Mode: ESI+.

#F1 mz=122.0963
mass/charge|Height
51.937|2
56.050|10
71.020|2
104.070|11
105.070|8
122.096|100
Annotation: Ion C8H12N+, likely [M+H]+ of C8H11N; structure open. Confidence 0.90. Retention 9.1 min.
Assigned peaks: 56.050 C3H6N+ (loss of C5H6); 105.070 C8H9+ (loss of NH3); 122.096 C8H12N+ precursor
Ranked candidates for C8H11N [M+H]+: tricyclo[3.2.1.02,4]oct-6-en-3-amine, NC1C2C3C=CC(C3)C12, p=24%; Phenethylamine, NCCc1ccccc1, p=10%; 3,5-dimethylidenecyclohexen-1-amine, C=C1C=C(N)CC(=C)C1, p=7%; something else, p=59%

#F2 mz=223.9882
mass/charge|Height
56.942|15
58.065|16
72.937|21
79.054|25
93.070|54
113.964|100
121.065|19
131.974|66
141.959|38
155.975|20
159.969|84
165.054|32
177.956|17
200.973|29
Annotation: Reads as inorganic or metal-containing ion. Confidence 0.80. Retention 9.2 min.

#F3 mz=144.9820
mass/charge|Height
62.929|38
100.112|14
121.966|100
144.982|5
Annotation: Reads as inorganic or metal-containing ion. Confidence 0.80. Retention 9.2 min.

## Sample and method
Organism or sample type: Mus musculus
Instrument: Q Exactive
Extract: 70% methanol
Genotype: Baat knockout
Material: feces
Data set: BAAT knockout mouse metabolome
